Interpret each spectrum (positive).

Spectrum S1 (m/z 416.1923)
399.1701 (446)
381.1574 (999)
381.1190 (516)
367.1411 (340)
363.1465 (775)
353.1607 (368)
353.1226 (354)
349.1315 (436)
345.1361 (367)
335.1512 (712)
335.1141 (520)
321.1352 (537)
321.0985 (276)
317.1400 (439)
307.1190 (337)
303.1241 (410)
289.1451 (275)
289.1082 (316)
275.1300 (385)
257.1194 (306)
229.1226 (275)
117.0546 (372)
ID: Ion formula C19H30NO9+; adduct and structure open. This ion alone may not settle the call. tR 5.2 min.

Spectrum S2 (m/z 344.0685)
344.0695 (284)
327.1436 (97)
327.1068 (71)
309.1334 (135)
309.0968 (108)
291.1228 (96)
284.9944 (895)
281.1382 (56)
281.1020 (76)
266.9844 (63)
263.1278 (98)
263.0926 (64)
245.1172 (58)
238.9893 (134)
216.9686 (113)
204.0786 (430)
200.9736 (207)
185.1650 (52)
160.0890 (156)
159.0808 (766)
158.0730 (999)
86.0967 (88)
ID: Probably not a sample metabolite as such: calcium adduct ion, CaC9H22NO8S+. Estimated probability 0.66. tR 4.5 min.

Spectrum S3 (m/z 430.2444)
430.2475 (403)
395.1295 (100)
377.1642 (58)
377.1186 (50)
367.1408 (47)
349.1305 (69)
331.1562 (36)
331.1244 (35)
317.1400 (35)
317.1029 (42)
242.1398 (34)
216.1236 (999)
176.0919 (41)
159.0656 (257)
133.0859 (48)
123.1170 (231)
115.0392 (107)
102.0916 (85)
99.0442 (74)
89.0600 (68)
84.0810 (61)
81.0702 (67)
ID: [M+H]+ of C21H35NO8, probably COC(=O)CCC(=O)OCCN1C(C)(C)CC(OC(=O)CCC(=O)OC)CC1(C)C. Estimated probability 0.73. tR 5.0 min.
Ranked candidates for C21H35NO8 [M+H]+: 73% COC(=O)CCC(=O)OCCN1C(C)(C)CC(OC(=O)CCC(=O)OC)CC1(C)C | 27% not listed

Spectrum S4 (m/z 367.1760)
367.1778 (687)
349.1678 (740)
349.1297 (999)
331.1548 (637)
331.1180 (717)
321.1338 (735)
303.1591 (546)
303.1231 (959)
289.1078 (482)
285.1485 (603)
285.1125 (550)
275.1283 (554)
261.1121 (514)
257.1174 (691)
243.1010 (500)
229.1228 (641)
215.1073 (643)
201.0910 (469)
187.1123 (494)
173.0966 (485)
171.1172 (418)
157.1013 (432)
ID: Main product ions: 321.1338 C17H21O6+, 303.1231 C17H19O5+, 257.1174 C16H17O3+, 215.1073 C14H15O2+. C19H27O7+; most likely C19H26O7 as [M+H]+. No structure assigned. Estimated probability 0.93. tR 5.2 min.

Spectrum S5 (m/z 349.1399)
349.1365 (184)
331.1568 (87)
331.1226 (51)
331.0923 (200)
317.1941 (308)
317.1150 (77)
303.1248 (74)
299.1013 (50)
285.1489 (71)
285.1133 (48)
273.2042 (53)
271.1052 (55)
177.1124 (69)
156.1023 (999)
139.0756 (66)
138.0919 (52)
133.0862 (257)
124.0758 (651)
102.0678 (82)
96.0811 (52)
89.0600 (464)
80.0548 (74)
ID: Best ion formula, uncertain: C17H21N2O6+. This spectrum alone may not be enough to confirm it. Estimated probability 0.60. tR 4.9 min.

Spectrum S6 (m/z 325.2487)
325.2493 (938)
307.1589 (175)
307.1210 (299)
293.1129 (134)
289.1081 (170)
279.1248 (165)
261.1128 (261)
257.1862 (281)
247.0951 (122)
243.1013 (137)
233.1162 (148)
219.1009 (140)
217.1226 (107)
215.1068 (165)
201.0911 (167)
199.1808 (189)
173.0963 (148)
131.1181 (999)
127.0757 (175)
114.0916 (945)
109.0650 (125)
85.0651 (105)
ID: Best ion formula, uncertain: C18H33N2O3+. Estimated probability 0.80. tR 4.3 min.

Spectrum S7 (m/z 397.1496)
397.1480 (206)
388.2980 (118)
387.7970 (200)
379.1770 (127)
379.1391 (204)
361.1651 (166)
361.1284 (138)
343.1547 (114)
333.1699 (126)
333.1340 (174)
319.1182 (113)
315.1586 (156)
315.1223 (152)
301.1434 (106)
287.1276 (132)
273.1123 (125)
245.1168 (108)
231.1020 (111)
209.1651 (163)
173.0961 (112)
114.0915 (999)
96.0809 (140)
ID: Main product ions: 379.1391 C19H23O8+, 361.1284 C19H21O7+, 333.1340 C18H21O6+, 315.1223 C18H19O5+. C19H25O9+; most likely C19H24O9 as [M+H]+. No structure assigned. tR 5.5 min.

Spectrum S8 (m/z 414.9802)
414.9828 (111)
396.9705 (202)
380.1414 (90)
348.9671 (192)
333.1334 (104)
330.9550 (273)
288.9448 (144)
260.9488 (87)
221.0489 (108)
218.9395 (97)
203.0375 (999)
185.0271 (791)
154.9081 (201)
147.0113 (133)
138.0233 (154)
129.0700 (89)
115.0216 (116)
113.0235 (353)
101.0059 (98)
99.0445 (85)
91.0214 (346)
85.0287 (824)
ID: Losses from the precursor: H2O to 396.9705. Fragments with one fitting formula: 129.0700 C10H9+, 113.0235 C5H5O3+, 99.0445 C5H7O2+, 85.0287 C4H5O2+. tR 4.5 min.

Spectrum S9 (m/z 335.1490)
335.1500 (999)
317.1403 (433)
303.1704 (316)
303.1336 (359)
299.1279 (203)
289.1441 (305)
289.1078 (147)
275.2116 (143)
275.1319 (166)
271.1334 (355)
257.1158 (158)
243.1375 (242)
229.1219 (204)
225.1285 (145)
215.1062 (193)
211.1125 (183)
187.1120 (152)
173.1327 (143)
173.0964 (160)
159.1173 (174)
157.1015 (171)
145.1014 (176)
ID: C18H23O6+; most likely C18H22O6 as [M+H]+. No structure assigned. Estimated probability 0.72. tR 5.2 min.

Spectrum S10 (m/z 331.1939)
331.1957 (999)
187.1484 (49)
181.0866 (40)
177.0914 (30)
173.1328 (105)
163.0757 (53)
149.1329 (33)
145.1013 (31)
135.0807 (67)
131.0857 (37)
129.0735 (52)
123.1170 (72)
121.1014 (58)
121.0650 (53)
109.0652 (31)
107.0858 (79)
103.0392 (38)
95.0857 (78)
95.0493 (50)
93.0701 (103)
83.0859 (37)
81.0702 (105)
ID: Tentative formulas, best first: C17H31O4S+ (100% of fragment height). If right, neutral C17H30O4S, [M+H]+. Fragments with one fitting formula: 173.1328 C13H17+, 107.0858 C8H11+, 95.0857 C7H11+, 93.0701 C7H9+, 81.0702 C6H9+. tR 5.0 min.

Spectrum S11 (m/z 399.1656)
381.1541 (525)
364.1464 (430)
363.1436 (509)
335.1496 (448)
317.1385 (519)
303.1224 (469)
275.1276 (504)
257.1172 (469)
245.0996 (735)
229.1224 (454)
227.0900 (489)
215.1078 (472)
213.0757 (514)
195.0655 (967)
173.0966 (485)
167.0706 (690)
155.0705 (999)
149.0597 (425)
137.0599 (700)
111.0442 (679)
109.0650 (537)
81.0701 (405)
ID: C19H27O9+; most likely C19H26O9 as [M+H]+. No structure assigned. Estimated probability 0.84. tR 5.6 min.

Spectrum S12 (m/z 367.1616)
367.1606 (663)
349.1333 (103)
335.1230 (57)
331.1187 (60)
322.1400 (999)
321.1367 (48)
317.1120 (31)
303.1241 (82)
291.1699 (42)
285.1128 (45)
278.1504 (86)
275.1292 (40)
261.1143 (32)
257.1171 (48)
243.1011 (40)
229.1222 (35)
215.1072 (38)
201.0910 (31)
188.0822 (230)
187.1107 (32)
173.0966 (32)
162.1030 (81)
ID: Tentative formulas, best first: C16H23N4O6+ (70% of fragment height). Losses from the precursor: CH3NO to 322.1400. Fragments with one fitting formula: 162.1030 C9H12N3+. tR 4.4 min.

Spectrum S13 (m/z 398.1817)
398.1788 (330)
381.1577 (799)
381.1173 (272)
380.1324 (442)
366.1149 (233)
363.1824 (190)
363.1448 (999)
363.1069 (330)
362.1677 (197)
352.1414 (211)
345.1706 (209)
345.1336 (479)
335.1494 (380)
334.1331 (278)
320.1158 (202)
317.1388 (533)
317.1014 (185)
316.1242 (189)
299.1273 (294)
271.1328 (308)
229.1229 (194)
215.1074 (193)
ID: Best ion formula, uncertain: C19H28NO8+. This ion alone may not settle the call. Estimated probability 0.82. tR 4.7 min.

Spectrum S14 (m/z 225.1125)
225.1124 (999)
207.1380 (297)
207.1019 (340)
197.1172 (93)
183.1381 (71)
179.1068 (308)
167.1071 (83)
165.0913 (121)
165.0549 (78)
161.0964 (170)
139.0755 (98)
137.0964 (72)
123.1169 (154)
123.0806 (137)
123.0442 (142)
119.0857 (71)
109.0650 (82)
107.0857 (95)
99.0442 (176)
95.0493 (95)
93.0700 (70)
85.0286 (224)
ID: Peaks explained: 207.1019 C12H15O3+, 179.1068 C11H15O2+, 85.0286 C4H5O2+. C12H17O4+; most likely C12H16O4 as [M+H]+. No structure assigned. Estimated probability 0.85. tR 5.3 min.

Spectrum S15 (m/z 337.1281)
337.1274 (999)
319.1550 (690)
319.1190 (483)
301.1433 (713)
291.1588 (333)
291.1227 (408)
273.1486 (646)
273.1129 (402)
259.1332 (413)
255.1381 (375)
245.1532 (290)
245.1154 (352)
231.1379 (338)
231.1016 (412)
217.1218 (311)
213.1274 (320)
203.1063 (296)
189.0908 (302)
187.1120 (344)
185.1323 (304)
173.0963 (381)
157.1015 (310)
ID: Peaks explained: 319.1190 C17H19O6+, 291.1227 C16H19O5+, 259.1332 C16H19O3+, 231.1016 C14H15O3+. Ion formula C17H21O7+; adduct and structure open. Estimated probability 0.98. tR 5.4 min.

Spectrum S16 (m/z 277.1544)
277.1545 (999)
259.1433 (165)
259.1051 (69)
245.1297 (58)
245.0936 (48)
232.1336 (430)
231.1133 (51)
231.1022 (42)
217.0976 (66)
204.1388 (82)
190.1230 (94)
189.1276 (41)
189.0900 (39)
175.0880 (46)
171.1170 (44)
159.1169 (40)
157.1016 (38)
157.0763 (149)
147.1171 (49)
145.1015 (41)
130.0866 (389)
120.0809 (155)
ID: Best ion formula, uncertain: C15H21N2O3+. Estimated probability 0.76. tR 4.4 min.

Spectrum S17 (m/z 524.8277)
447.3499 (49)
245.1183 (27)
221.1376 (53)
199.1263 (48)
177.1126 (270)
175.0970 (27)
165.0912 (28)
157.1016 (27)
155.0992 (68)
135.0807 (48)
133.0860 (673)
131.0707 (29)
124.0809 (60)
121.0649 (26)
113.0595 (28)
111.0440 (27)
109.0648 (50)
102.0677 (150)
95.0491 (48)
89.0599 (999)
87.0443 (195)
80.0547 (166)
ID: Fragments with one fitting formula: 133.0860 C6H13O3+, 89.0599 C4H9O2+, 87.0443 C4H7O2+. tR 5.7 min.

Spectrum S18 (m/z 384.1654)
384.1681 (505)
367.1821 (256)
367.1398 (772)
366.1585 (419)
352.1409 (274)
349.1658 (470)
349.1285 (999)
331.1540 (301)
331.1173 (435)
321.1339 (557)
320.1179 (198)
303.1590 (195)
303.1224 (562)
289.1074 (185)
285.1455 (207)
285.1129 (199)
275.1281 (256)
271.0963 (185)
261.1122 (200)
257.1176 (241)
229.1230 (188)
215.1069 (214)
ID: Tentative formulas, best first: C18H26NO8+ (71% of fragment height). Losses from the precursor: NH3 to 367.1398, H2O + NH3 to 349.1285. tR 4.8 min.

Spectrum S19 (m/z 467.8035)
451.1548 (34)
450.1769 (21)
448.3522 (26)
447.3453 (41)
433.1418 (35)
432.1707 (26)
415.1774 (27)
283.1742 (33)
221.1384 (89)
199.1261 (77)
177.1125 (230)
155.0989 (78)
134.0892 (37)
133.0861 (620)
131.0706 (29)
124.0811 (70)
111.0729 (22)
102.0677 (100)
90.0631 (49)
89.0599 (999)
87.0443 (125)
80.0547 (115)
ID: Fragments with one fitting formula: 133.0861 C6H13O3+, 89.0599 C4H9O2+, 87.0443 C4H7O2+. tR 5.4 min.

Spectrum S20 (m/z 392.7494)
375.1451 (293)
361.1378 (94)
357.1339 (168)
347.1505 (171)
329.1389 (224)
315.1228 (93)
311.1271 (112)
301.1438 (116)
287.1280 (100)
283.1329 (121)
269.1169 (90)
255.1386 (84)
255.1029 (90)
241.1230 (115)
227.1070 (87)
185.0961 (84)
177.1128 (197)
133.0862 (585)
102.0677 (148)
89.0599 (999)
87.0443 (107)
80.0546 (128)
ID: Fragments with one fitting formula: 133.0862 C6H13O3+, 89.0599 C4H9O2+, 87.0443 C4H7O2+. tR 5.1 min.

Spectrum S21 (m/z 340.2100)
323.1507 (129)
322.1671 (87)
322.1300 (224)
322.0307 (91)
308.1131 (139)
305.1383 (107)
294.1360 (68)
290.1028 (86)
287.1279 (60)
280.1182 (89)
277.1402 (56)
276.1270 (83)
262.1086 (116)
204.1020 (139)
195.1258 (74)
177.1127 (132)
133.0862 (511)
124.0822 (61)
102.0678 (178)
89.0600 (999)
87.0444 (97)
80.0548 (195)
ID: Fragments with one fitting formula: 133.0862 C6H13O3+, 89.0600 C4H9O2+, 87.0444 C4H7O2+. tR 4.9 min.

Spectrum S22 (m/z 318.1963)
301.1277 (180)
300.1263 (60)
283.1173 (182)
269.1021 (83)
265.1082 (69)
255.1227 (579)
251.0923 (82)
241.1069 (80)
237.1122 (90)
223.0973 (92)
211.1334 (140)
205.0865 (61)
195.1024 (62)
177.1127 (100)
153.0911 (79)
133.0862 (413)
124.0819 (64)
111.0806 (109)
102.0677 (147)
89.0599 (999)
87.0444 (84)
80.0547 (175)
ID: Fragments with one fitting formula: 111.0806 C7H11O+, 89.0599 C4H9O2+, 87.0444 C4H7O2+. tR 4.8 min.

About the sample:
Source given for the study: environmental samples
Acquired on: Q-Exactive
Preparation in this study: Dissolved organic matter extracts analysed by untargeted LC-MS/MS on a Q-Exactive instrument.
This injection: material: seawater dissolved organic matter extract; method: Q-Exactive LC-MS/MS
Dataset: DOM Scripps Pier - 02162016
